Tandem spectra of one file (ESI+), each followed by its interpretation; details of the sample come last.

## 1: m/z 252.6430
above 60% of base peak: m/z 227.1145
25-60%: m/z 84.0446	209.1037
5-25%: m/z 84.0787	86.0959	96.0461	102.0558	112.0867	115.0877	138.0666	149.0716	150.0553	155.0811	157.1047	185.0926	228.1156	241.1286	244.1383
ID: No formula scored well. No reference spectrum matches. Eluted at 1.4 min.

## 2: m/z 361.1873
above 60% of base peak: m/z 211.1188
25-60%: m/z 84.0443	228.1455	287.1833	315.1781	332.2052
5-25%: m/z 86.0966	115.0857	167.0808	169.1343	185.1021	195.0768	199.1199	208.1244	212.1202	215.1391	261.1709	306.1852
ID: Low-mass fragments fit 169.1343 C9H17N2O+, 86.0966 C5H12N+, 84.0443 C4H6NO+. Often a marker: 84.0443 (glutamate or glutamine fragment); isomers are possible. No formula scored well. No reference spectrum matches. Eluted at 1.6 min.

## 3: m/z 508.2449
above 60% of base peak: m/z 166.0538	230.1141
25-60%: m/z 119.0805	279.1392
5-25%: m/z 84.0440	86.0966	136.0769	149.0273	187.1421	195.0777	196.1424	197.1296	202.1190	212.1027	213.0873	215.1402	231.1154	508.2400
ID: Likely formula C20H37N5O8S ([M+H]+, ion C20H38N5O8S+). Estimated probability 0.71. Eluted at 1.6 min.
Candidates for C20H37N5O8S [M+H]+, with the chance of each: CCC(C)C(NC(=O)C(NC(=O)C(N)CCC(N)=O)C(C)O)C(=O)NC(CCS(C)=O)C(=O)O (in silico), p=0.12 | CCC(C)C(NC(=O)C(CCS(C)=O)NC(=O)C(NC(=O)C(N)CCC(N)=O)C(C)O)C(=O)O (in silico), p=0.03 | not listed, p=0.85
Fragment ions: 84.0440 = C4H6NO+ | 86.0966 = C5H12N+ | 149.0273 = C5H9O3S+ | 166.0538 = C5H12NO3S+ | 195.0777 = C9H11N2O3+ | 197.1296 = C10H17N2O2+ | 202.1190 = C8H16N3O3+ | 212.1027 = C9H14N3O3+ | 213.0873 = C9H13N2O4+ | 215.1402 = C10H19N2O3+ | 230.1141 = C9H16N3O4+ | 508.2400 = C20H38N5O8S+ precursor

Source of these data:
Source: Kyphosus
Acquired on: maXis
Study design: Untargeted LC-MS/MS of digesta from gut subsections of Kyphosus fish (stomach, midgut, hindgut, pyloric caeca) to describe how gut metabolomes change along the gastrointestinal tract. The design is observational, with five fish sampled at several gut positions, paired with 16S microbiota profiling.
Method: polar C18, ESI positive, DDA, maXis HD
Extract: 50% MeOH/H2O
Material: gut digesta
Gut section: stomach
Title: Fishgut Samples from Kona June 2019
